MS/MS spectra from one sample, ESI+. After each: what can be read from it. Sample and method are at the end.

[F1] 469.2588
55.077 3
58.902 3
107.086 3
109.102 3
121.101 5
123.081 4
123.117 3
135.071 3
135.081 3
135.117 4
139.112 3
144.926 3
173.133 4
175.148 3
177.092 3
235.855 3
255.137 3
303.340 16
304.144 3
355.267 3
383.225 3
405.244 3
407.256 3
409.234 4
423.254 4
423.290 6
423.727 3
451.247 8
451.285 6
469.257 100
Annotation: Losses from the precursor: CH2O2 + H2O to 405.244. By mass alone: 173.133 C13H17+, 139.112 C9H15O+, 135.117 C10H15+, 123.117 C9H15+, 123.081 C8H11O+, 121.101 C9H13+, 109.102 C8H13+, 107.086 C8H11+. RT = 683 s

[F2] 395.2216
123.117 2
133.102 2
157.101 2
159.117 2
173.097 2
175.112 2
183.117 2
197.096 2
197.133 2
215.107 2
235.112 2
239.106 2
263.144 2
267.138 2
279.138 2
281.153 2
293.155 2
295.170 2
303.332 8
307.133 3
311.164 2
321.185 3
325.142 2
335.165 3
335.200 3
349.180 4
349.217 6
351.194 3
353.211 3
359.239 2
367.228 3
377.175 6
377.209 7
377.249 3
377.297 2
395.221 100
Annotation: Losses from the precursor: CO to 367.228, CH2O2 to 349.217. By mass alone: 159.117 C12H15+, 157.101 C12H13+, 133.102 C10H13+, 123.117 C9H15+. RT = 683 s

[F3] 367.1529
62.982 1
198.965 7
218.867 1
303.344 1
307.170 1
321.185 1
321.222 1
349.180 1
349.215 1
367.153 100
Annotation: Tentative composition C20H24NaO5+. Another ion of the same compound would help confirm this. RT = 708 s

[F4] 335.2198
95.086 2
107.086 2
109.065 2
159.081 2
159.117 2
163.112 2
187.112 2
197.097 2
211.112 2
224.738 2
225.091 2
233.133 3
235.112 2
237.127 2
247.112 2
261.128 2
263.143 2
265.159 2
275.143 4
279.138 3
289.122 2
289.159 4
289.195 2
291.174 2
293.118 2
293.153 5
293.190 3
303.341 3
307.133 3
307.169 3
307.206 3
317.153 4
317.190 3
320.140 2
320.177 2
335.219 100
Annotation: Tentative composition C18H32NaO4+. The call may need more than this one scan. RT = 698 s

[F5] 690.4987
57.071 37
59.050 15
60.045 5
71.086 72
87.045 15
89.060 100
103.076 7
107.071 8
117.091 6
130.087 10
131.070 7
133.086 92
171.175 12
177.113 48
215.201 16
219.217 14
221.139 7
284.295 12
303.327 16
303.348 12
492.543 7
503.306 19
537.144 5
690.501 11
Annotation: [M+NH4]+ of C33H68O13; best candidate, uncertain: CCCCCCCCCOCCOCCOCCOCCOCCOCCOCCOCCOCCOCCOCCOCCO. Likely class: Organooxygen compounds. RT = 681 s.
Structure candidates for C33H68O13 [M+NH4]+, most likely first: 0.50 CCCCCCCCCOCCOCCOCCOCCOCCOCCOCCOCCOCCOCCOCCOCCO | 0.50 none of these
Fragment ions: 57.071 C4H9+ | 59.050 C3H7O+ | 71.086 C5H11+ | 87.045 C4H7O2+ | 89.060 C4H9O2+ | 103.076 C5H11O2+ | 107.071 C4H11O3+ | 117.091 C6H13O2+ | 131.070 C6H11O3+ | 133.086 C6H13O3+ | 171.175 C11H23O+ | 177.113 C8H17O4+ | 215.201 C13H27O2+ | 221.139 C10H21O5+ | 690.501 C33H72NO13+ (precursor)

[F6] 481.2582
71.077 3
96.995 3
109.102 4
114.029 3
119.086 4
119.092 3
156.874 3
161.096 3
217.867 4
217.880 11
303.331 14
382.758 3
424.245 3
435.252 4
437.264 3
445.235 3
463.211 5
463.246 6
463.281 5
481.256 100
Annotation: By mass alone: 119.086 C9H11+, 109.102 C8H13+. RT = 692 s

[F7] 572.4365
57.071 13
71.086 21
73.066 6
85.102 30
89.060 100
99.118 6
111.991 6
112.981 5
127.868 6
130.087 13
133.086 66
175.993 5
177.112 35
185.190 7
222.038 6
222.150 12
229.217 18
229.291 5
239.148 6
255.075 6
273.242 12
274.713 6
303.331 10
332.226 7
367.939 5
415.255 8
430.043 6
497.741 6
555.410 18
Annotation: Tentatively CCCCCCCCCCOCCOCCOCCOCCOCCOCCOCCOCCOCCO or a related isomer (C28H58O10, [M+NH4]+). Likely class: Organooxygen compounds. RT = 714 s.
Structure candidates for C28H58O10 [M+NH4]+, most likely first: 0.50 CCCCCCCCCCOCCOCCOCCOCCOCCOCCOCCOCCOCCO | 0.04 CC(C)CCCCCCCOCCOCCOCCOCCOCCOCCOCCOCCOCCO | 0.46 none of these
Fragment ions: 57.071 C4H9+ | 71.086 C5H11+ | 73.066 C4H9O+ | 85.102 C6H13+ | 89.060 C4H9O2+ | 99.118 C7H15+ | 133.086 C6H13O3+ | 177.112 C8H17O4+ | 185.190 C12H25O+ | 222.150 C13H20NO2+ | 229.217 C14H29O2+ | 415.255 C18H39O10+ | 555.410 C28H59O10+ loss of NH3

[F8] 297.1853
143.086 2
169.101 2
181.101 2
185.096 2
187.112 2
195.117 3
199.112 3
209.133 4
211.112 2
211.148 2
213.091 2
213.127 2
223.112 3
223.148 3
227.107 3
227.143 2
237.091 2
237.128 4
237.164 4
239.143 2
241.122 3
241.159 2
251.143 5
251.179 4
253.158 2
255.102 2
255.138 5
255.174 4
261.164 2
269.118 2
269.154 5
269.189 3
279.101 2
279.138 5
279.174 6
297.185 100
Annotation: Composition C20H25O2+; not identified further. RT = 687 s

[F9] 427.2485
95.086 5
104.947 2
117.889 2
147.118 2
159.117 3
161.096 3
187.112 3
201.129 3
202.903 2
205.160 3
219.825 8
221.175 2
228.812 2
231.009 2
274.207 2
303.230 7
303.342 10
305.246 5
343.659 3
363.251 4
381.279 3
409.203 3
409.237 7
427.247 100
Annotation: By mass alone: 147.118 C11H15+, 95.086 C7H11+. RT = 700 s

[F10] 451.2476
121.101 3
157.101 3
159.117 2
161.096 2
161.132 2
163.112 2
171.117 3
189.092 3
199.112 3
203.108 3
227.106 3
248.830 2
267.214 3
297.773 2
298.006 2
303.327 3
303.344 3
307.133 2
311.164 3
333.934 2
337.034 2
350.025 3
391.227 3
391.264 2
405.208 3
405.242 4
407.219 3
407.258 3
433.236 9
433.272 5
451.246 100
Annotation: Losses from the precursor: C2H6O to 405.208. By mass alone: 163.112 C11H15O+, 157.101 C12H13+, 121.101 C9H13+. RT = 689 s

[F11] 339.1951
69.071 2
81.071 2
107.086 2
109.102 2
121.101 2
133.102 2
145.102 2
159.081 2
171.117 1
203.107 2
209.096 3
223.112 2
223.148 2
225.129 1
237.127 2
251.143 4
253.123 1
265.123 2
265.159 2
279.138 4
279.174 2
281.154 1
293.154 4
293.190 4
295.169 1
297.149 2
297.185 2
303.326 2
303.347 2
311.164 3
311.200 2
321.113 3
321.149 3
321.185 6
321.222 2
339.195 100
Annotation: Composition C22H27O3+; not identified further. RT = 694 s.
Fragment ions: 69.071 C5H9+ | 81.071 C6H9+ | 107.086 C8H11+ | 109.102 C8H13+ | 121.101 C9H13+ | 133.102 C10H13+ | 145.102 C11H13+ | 159.081 C11H11O+ | 171.117 C13H15+ | 203.107 C13H15O2+ | 209.096 C15H13O+ | 223.112 C16H15O+ | 223.148 C17H19+ | 225.129 C16H17O+ | 251.143 C18H19O+ loss of C4H8O2 | 253.123 C17H17O2+ loss of C5H10O | 265.123 C18H17O2+ loss of C4H10O | 265.159 C19H21O+ loss of C3H6O2 | 279.138 C19H19O2+ loss of C3H8O | 281.154 C19H21O2+ loss of C3H6O | 297.149 C19H21O3+ loss of C3H6 | 297.185 C20H25O2+ loss of C2H2O | 339.195 C22H27O3+ (precursor)

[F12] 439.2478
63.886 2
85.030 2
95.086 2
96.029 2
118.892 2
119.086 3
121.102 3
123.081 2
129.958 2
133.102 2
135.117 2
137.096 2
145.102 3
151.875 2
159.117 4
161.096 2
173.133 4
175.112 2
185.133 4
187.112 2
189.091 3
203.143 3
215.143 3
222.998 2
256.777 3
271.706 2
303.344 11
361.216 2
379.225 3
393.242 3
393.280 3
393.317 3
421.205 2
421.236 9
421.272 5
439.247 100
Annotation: By mass alone: 173.133 C13H17+, 159.117 C12H15+, 145.102 C11H13+, 137.096 C9H13O+, 135.117 C10H15+, 133.102 C10H13+, 123.081 C8H11O+, 121.102 C9H13+, 119.086 C9H11+, 95.086 C7H11+. RT = 700 s

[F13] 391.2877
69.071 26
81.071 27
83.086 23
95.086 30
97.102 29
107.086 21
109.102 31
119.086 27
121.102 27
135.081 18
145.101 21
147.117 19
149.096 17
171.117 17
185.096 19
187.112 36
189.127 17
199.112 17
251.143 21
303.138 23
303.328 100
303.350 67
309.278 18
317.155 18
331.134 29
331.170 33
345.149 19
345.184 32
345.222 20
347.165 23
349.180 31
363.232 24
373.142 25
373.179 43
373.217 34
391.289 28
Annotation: By mass alone: 147.117 C11H15+, 145.101 C11H13+, 121.102 C9H13+, 119.086 C9H11+, 109.102 C8H13+, 107.086 C8H11+, 97.102 C7H13+, 95.086 C7H11+, 83.086 C6H11+, 81.071 C6H9+, 69.071 C5H9+. RT = 695 s

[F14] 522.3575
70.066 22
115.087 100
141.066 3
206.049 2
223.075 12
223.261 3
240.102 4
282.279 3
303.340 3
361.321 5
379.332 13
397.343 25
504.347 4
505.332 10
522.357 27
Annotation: Tentative composition C25H52N3O6S+. RT = 682 s.
Fragment ions: 70.066 C4H8N+ | 115.087 C5H11N2O+ | 240.102 C7H18N3O4S+ | 397.343 C23H45N2O3+ | 504.347 C25H50N3O5S+ loss of H2O | 505.332 C25H49N2O6S+ loss of NH3 | 522.357 C25H52N3O6S+ (precursor)

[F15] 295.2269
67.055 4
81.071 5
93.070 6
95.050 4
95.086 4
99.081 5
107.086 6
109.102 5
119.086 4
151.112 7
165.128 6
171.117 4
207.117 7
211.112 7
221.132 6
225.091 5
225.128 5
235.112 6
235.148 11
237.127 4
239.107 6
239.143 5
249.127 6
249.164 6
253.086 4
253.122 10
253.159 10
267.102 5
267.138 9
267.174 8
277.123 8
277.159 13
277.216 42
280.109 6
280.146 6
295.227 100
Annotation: Composition C18H31O3+; not identified further. RT = 693 s

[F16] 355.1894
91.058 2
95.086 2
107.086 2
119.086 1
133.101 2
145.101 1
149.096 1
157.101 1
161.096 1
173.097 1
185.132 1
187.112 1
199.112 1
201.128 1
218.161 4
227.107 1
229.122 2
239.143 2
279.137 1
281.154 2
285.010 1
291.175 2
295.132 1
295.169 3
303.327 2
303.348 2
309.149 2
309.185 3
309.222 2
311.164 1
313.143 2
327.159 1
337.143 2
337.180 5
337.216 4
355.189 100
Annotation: Losses from the precursor: H2O to 337.180, CH2O2 to 309.185, C2H6O to 309.149, C2H4O2 to 295.169. By mass alone: 133.101 C10H13+, 119.086 C9H11+, 107.086 C8H11+, 95.086 C7H11+. RT = 681 s

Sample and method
Mass spectrometer: Orbitrap QExactive HF
Preparation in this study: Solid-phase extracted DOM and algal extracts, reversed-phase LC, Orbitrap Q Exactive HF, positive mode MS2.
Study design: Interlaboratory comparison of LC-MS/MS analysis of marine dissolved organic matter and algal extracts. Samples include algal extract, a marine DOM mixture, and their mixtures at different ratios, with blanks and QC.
Run type: standard
Material: Suwannee River NOM reference standard
Project: DOM Interlab-LCMS 2021 - lab15
Repository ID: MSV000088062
